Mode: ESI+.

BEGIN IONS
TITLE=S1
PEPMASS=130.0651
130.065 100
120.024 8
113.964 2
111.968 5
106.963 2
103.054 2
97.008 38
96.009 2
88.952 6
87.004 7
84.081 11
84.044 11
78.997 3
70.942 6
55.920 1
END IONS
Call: Best ion formula, uncertain: C9H8N+. Elutes at 0.8 min.

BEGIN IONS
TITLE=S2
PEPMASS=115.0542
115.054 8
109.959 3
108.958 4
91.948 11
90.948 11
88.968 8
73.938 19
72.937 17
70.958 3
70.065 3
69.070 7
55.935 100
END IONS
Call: Reads as inorganic or metal-containing ion. Confidence 0.80. Elutes at 0.8 min.

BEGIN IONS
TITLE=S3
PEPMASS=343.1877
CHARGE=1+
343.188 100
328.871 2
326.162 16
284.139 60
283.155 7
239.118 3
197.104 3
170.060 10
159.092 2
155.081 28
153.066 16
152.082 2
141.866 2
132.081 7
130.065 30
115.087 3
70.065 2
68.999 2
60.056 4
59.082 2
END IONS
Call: [M+H]+ of C17H22N6O2; a weak lead is NC(N)=NCCCC1NC(=O)C(Cc2c[nH]c3ccccc23)NC1=O or something close to it. Likely class: Indoles and derivatives. Confidence 0.56. Elutes at 0.8 min.
Peaks: 115.087 C5H11N2O+; 130.065 C9H8N+; 132.081 C9H10N+; 152.082 C7H10N3O+; 153.066 C7H9N2O2+; 155.081 C7H11N2O2+; 170.060 C11H8NO+; 197.104 C8H13N4O2+; 239.118 C15H15N2O+; 283.155 C16H19N4O+; 284.139 C16H18N3O2+; 326.162 C17H20N5O2+; 343.188 C17H23N6O2+ (precursor)
Candidates for C17H22N6O2 [M+H]+, with the chance of each: NC(N)=NCCCC1NC(=O)C(Cc2c[nH]c3ccccc23)NC1=O (0.56); not listed (0.44)

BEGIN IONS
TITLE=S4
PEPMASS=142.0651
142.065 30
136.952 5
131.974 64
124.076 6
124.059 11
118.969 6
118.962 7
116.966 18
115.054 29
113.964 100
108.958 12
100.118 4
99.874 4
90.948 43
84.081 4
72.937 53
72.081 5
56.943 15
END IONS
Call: Composition C10H8N+; not identified further. May be an in-source fragment. Some main peaks are unassigned, so the spectrum may be mixed. Elutes at 0.8 min.

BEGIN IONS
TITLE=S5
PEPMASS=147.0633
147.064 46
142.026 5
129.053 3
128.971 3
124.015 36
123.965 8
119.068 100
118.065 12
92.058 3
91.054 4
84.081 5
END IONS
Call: Best ion formula, uncertain: C9H8NO+. What was isolated is the M+1 isotope of that ion. Elutes at 0.9 min.

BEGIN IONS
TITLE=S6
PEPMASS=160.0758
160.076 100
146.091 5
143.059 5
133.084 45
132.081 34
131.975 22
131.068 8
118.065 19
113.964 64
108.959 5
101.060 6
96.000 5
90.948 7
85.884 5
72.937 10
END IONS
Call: Likely Indole-3-acetaldehyde, O=CCc1c[nH]c2ccccc12 (C10H9NO, [M+H]+). Elutes at 0.9 min.

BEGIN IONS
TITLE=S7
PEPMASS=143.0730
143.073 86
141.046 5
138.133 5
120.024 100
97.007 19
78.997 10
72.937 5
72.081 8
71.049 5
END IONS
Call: Formula: undetermined. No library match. Elutes at 0.9 min.

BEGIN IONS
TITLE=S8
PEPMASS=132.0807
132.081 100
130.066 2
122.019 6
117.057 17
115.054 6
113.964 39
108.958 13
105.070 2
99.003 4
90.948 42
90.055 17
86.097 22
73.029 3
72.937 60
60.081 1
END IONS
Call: Best ion formula, uncertain: C9H10N+. May be an in-source fragment. Some main peaks are unassigned, so the spectrum may be mixed. Elutes at 0.9 min.

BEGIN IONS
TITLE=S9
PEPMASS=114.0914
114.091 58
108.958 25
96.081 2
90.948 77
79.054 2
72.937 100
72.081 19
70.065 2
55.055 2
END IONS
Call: Best ion formula, uncertain: C6H12NO+. Some main peaks are unassigned, so the spectrum may be mixed. Elutes at 0.9 min.

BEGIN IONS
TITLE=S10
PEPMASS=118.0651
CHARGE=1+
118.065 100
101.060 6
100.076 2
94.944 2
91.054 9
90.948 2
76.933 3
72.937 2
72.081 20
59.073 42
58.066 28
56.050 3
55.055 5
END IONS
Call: Composition C8H8N+; not identified further. May be an in-source fragment. Elutes at 0.9 min.

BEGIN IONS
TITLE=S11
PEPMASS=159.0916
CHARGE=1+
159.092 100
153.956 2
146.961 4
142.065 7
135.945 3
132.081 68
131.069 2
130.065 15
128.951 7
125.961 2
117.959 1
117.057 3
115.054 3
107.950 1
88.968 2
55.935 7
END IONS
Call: Composition C10H11N2+; not identified further. A better scan would help confirm this. Confidence 0.98. Elutes at 0.9 min.
Peaks: 115.054 C9H7+; 130.065 C9H8N+; 132.081 C9H10N+; 142.065 C10H8N+; 159.092 C10H11N2+ (precursor)
Candidates for C10H12N2O [M+H-H2O]+, with the chance of each: 2-amino-1-(1H-indol-3-yl)ethanol, NCC(O)c1c[nH]c2ccccc12 (0.10); not listed (0.90)

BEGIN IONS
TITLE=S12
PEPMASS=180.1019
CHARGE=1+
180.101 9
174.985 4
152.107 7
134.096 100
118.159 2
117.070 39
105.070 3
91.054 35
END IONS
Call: Likely Homophenylalanine, NC(CCc1ccccc1)C(=O)O (C10H13NO2, [M+H]+). Confidence 0.80. Elutes at 0.9 min.
Peaks: 91.054 C7H7+ benzyl/tropylium; 117.070 C9H9+; 134.096 C9H12N+; 152.107 C9H14NO+; 180.101 C10H14NO2+ (precursor)
Candidates for C10H13NO2 [M+H]+, with the chance of each: Homophenylalanine, NC(CCc1ccccc1)C(=O)O (0.80); not listed (0.20)

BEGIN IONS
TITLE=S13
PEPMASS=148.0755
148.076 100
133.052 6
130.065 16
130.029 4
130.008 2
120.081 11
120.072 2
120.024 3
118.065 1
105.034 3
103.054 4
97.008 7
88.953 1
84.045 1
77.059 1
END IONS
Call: [M+H]+ of C9H9NO; a weak lead is 3-methyl-2-oxindole, CC1C(O)=Nc2ccccc21 or something close to it. Confidence 0.69. Elutes at 1.0 min.
Peaks: 84.045 C4H6NO+; 103.054 C8H7+; 105.034 C7H5O+; 118.065 C8H8N+; 120.081 C8H10N+; 130.065 C9H8N+; 133.052 C8H7NO+•; 148.076 C9H10NO+ (precursor)
Candidates for C9H9NO [M+H]+, with the chance of each: 3-methyl-2-oxindole, CC1C(O)=Nc2ccccc21 (0.30); not listed (0.70)

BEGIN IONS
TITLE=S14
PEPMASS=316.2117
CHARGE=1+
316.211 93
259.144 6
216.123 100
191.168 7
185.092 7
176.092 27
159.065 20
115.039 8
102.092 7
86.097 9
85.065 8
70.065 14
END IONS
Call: [M+H]+ of C16H29NO5; best candidate, uncertain: COC(=O)CCC(=O)OCCN1C(C)(C)CC(O)CC1(C)C. Confidence 0.63. Elutes at 1.0 min.
Peaks: 70.065 C4H8N+; 85.065 C5H9O+; 86.097 C5H12N+; 102.092 C5H12NO+; 115.039 C5H7O3+; 159.065 C7H11O4+; 176.092 C7H14NO4+; 216.123 C10H18NO4+; 316.211 C16H30NO5+ (precursor)
Candidates for C16H29NO5 [M+H]+, with the chance of each: COC(=O)CCC(=O)OCCN1C(C)(C)CC(O)CC1(C)C (0.63); C=C(CC(=O)OC)OOCCN1C(C)(C)CC(O)CC1(C)C (0.06); COC(=O)CCC(=O)OCCN1C(C)(C)CCC(O)C1(C)C (0.03); not listed (0.28)

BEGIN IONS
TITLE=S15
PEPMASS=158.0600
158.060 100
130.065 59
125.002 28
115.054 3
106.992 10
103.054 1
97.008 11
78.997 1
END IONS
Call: [M+H-H2O]+ of C10H9NO2; best candidate, uncertain: Indole-3-acetic acid, O=C(O)Cc1c[nH]c2ccccc12. Confidence 0.57. Elutes at 1.3 min.
Peaks: 115.054 C9H7+; 130.065 C9H8N+; 158.060 C10H8NO+ (precursor)
Candidates for C10H9NO2 [M+H-H2O]+, with the chance of each: Indole-3-acetic acid, O=C(O)Cc1c[nH]c2ccccc12 (0.57); not listed (0.43)

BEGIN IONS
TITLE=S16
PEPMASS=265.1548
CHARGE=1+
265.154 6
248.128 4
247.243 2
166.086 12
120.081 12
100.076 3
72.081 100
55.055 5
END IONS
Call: Likely Valylphenylalanine, CC(C)C(N)C(=O)NC(Cc1ccccc1)C(=O)O or a close isomer (C14H20N2O3, [M+H]+). Confidence 0.77. Elutes at 1.9 min.
Peaks: 55.055 C4H7+; 72.081 C4H10N+; 120.081 C8H10N+; 166.086 C9H12NO2+; 265.154 C14H21N2O3+ (precursor)
Candidates for C14H20N2O3 [M+H]+, with the chance of each: Valylphenylalanine, CC(C)C(N)C(=O)NC(Cc1ccccc1)C(=O)O (0.77); not listed (0.23)

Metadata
Source given for the study: environmental samples
Instrument: Q Exactive
Preparation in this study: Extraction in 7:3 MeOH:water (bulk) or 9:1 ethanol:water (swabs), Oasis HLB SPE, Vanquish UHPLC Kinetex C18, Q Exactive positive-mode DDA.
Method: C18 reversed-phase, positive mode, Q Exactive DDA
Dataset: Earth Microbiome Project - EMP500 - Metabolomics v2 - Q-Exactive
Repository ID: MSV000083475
